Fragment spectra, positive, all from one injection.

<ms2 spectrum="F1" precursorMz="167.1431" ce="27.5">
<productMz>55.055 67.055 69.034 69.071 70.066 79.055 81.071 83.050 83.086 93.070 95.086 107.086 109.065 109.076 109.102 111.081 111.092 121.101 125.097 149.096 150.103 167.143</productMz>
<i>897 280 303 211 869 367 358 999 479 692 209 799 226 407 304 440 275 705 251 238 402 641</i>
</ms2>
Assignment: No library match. No formula scored well. Mass differences fit C3H6 to 125.097, C2H6O to 121.101, C4H8 to 111.081. Fragments with one fitting formula: 125.097 C8H13O+, 121.101 C9H13+, 111.092 C6H11N2+, 111.081 C7H11O+, 109.102 C8H13+, 109.076 C6H9N2+, 109.065 C7H9O+, 107.086 C8H11+, 95.086 C7H11+, 93.070 C7H9+, 83.086 C6H11+, 83.050 C5H7O+, 81.071 C6H9+, 79.055 C6H7+, 69.071 C5H9+, 69.034 C4H5O+, 67.055 C5H7+.

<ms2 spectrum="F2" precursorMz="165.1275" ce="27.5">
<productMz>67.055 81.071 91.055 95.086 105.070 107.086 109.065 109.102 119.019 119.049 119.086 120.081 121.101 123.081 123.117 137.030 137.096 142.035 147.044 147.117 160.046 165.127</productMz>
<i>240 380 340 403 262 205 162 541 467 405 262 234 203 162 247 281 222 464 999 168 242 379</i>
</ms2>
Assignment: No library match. No formula scored well. Mass differences fit H2O to 147.117, C2H4 to 137.096, C2H2O to 123.117, C2H6O to 119.086. Fragments with one fitting formula: 147.117 C11H15+, 137.096 C9H13O+, 123.117 C9H15+, 123.081 C8H11O+, 121.101 C9H13+, 120.081 C8H10N+, 119.086 C9H11+, 109.102 C8H13+, 109.065 C7H9O+, 107.086 C8H11+, 105.070 C8H9+, 95.086 C7H11+, 91.055 C7H7+, 81.071 C6H9+, 67.055 C5H7+. Possible markers: 120.081 (phenylalanine immonium), 91.055 (benzyl or tropylium).

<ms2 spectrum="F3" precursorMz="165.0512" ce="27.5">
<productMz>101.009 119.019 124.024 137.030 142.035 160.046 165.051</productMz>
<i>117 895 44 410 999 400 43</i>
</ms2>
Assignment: Reads as magnesium adduct ion (MgC6H9N2O2+). (p = 0.76).

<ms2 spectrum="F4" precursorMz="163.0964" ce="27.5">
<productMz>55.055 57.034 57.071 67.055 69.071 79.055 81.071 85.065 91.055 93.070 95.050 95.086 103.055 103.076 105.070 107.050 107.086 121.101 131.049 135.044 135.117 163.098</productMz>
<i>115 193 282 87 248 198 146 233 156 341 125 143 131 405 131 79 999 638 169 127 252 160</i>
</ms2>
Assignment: Likely formula C7H14O4 ([M+H]+, ion C7H15O4+).

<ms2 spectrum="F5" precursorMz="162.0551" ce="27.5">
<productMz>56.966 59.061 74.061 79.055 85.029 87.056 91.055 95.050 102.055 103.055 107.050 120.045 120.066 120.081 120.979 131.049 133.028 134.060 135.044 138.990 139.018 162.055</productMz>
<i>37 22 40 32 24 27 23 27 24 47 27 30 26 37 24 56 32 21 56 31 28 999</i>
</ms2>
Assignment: Composition C9H8NO2+; not identified further.

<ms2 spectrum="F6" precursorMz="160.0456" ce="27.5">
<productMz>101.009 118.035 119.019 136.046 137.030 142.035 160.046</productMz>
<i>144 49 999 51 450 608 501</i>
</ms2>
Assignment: Reads as magnesium adduct ion (MgC4H10NO4+). (p = 0.59).

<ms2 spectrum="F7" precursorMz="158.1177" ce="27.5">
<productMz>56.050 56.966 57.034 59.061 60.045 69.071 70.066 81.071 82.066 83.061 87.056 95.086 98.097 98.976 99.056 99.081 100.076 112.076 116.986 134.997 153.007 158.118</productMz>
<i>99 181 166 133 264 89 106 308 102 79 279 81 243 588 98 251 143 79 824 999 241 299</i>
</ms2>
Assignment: Likely formula C8H15NO2 ([M+H]+, ion C8H16NO2+). Some main peaks are unassigned, so the spectrum may be mixed.

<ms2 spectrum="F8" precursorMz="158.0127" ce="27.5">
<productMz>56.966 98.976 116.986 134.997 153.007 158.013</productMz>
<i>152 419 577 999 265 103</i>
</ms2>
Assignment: Reads as calcium adduct ion (CaC4H8NO3+). (p = 0.91).

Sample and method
Species named by the depositors: Causonis japonica
MS platform: Q Exactive
Dataset: Reference metabolome of Causonis japonica, several tissues, redundant spectra removed
